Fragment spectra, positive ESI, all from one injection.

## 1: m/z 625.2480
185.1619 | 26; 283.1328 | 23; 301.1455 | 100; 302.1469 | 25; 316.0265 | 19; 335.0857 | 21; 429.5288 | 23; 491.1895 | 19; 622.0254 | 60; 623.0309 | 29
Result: The ion is C30H41O14+. Another ion of the same compound would help confirm this. Much of the strong signal is not assigned to this ion. tR 198 s.

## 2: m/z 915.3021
291.1484 | 7; 307.0886 | 9; 399.1438 | 7 C22H23O7+; 409.1266 | 7; 469.1486 | 100; 470.1545 | 14; 471.1618 | 16 C23H28NaO9+; 604.8321 | 6; 610.7935 | 6; 706.3098 | 6
Result: Ion C46H52NaO18+, likely [2M+Na]+ of C23H26O9; structure open. Another ion of the same compound would help confirm this. tR 260 s.

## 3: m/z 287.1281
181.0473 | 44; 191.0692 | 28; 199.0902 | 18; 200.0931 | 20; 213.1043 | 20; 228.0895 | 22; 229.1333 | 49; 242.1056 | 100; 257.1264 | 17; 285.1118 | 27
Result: Tentative composition C17H19O4+. A better scan would help confirm this. Much of the strong signal is not assigned to this ion. tR 272 s.

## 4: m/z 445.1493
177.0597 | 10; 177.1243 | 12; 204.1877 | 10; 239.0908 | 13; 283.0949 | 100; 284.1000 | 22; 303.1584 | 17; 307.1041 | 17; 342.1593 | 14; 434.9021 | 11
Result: Tentative composition C23H25O9+. tR 286 s.

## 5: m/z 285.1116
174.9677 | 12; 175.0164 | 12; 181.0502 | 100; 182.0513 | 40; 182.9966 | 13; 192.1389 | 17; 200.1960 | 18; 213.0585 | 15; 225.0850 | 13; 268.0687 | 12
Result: Tentative composition C17H17O4+. Much of the strong signal is not assigned to this ion. tR 292 s.

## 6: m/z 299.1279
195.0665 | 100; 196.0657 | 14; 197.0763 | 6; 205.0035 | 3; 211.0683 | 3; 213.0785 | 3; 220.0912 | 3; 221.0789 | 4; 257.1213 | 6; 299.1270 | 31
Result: The ion is C18H19O4+. A better scan would help confirm this. tR 297 s.

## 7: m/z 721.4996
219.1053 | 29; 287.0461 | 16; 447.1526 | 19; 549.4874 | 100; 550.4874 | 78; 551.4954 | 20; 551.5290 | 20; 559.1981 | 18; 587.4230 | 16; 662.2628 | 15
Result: Ion C38H74O10P+, likely [M+H]+ of C38H73O10P; structure open. tR 298 s.

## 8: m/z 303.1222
183.0407 | 10; 193.0424 | 8; 211.0580 | 13; 226.0548 | 12; 228.0742 | 8; 243.1077 | 13; 253.0891 | 23; 271.0970 | 100 C16H15O4+ (CH4O lost); 272.0993 | 25; 301.1479 | 9
Result: Ion C17H19O5+, likely [M+H]+ of C17H18O5; structure open. tR 310 s.

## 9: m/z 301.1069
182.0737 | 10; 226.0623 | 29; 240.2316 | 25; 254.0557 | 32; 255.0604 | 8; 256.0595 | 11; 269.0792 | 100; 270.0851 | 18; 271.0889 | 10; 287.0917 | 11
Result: Ion C17H17O5+, likely [M+H]+ of C17H16O5; structure open. tR 320 s.

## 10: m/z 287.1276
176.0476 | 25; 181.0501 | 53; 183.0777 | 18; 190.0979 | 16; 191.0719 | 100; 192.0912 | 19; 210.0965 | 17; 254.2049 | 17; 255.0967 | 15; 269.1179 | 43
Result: Tentative composition C17H19O4+. tR 370 s.

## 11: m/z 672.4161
228.0568 | 9; 239.2343 | 40; 240.2374 | 9; 257.2446 | 22; 313.2733 | 100 C19H37O3+; 347.1695 | 13 C16H27O8+; 349.2351 | 25; 433.1217 | 9; 507.3121 | 13; 621.3056 | 10
Result: Tentative composition C31H62NO14+. tR 387 s.

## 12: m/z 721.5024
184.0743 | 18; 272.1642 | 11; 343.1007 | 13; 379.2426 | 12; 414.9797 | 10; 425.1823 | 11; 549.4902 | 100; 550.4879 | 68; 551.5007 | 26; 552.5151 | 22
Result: Tentative composition C38H74O10P+. tR 390 s.

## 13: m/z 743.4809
184.0769 | 11; 195.0041 | 100; 416.2032 | 10; 501.2657 | 9; 549.4868 | 13; 550.4837 | 21; 551.4993 | 26 C33H68NaO4+; 571.4681 | 10 C35H64NaO4+; 591.4971 | 11; 710.3587 | 10
Result: Tentative composition C38H73NaO10P+. tR 412 s.

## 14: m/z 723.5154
233.2247 | 5; 299.2584 | 6 C18H35O3+; 537.4906 | 4; 549.4871 | 100 C35H65O4+; 550.4880 | 36; 551.5027 | 80 C35H67O4+; 552.5090 | 34; 553.5073 | 9; 720.3878 | 7; 721.4487 | 5
Result: Ion C38H76O10P+, likely [M+H]+ of C38H75O10P; structure open. tR 474 s.

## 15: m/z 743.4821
195.0035 | 100 C3H9NaO6P+; 196.0069 | 4; 549.4904 | 33; 550.4899 | 9; 551.5016 | 60; 552.5031 | 33; 553.5075 | 5; 573.4763 | 11; 740.4752 | 4; 743.4820 | 9 C38H73NaO10P+ (precursor)
Result: Ion C38H73NaO10P+, likely [M+Na]+ of C38H73O10P; structure open. tR 479 s.

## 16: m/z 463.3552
180.1095 | 5; 207.2078 | 5; 218.2013 | 5; 223.0655 | 8; 258.1592 | 79 C15H23NaO2+•; 259.1649 | 39; 260.1652 | 8; 299.0605 | 10; 461.3253 | 7; 463.3541 | 100 C30H48NaO2+ (precursor)
Result: Tentative composition C30H48NaO2+. Another ion of the same compound would help confirm this. tR 576 s.

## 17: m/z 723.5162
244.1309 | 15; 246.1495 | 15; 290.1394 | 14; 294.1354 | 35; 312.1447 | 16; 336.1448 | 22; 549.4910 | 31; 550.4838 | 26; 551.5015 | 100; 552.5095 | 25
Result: Tentative composition C38H76O10P+. A better scan would help confirm this. tR 616 s.

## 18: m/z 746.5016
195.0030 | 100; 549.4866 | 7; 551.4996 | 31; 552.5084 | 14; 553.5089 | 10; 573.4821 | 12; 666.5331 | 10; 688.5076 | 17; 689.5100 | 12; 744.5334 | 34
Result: Tentative composition C38H75NaO10P+. tR 633 s.

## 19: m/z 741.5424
195.0028 | 55; 253.1919 | 6 C12H30O3P+; 299.2585 | 5 C18H35O3+; 377.3101 | 7; 549.4868 | 23 C35H65O4+; 550.4869 | 8; 551.5043 | 100 C35H67O4+; 552.5063 | 31; 553.5072 | 9; 739.4886 | 30
Result: Tentative composition C42H78O8P+. Another ion of the same compound would help confirm this. tR 662 s.

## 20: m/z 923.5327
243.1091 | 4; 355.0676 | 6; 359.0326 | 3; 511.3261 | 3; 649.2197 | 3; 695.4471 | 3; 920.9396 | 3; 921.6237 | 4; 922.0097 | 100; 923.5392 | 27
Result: Tentative composition C55H72N4NaO7+. Another ion of the same compound would help confirm this. Much of the strong signal is not assigned to this ion. tR 669 s.

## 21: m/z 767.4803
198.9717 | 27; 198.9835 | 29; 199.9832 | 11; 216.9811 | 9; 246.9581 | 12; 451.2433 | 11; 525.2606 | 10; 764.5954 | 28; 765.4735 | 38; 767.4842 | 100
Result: Tentative composition C40H73NaO10P+. A better scan would help confirm this. tR 716 s.

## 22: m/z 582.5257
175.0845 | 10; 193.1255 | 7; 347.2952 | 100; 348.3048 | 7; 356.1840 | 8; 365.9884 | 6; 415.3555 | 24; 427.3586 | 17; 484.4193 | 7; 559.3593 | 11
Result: Candidate ion formulas, none certain: C39H68NO2+ (score 0.30, explains 42%). tR 722 s.

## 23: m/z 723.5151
235.2531 | 2; 300.2747 | 2; 327.2888 | 12 C20H39O3+; 377.3202 | 6 C28H41+; 465.3569 | 2; 549.4897 | 21 C35H65O4+; 550.4895 | 11; 551.5038 | 100 C35H67O4+; 552.5067 | 45; 553.5153 | 9
Result: Ion C38H76O10P+, likely [M+H]+ of C38H75O10P; structure open. tR 726 s.

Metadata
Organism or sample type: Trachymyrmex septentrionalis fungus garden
MS platform: maXis
Method: C18 reversed phase, ESI, maXis Q-TOF
Material: fungus garden
Extract: dichloromethane/methanol
Project: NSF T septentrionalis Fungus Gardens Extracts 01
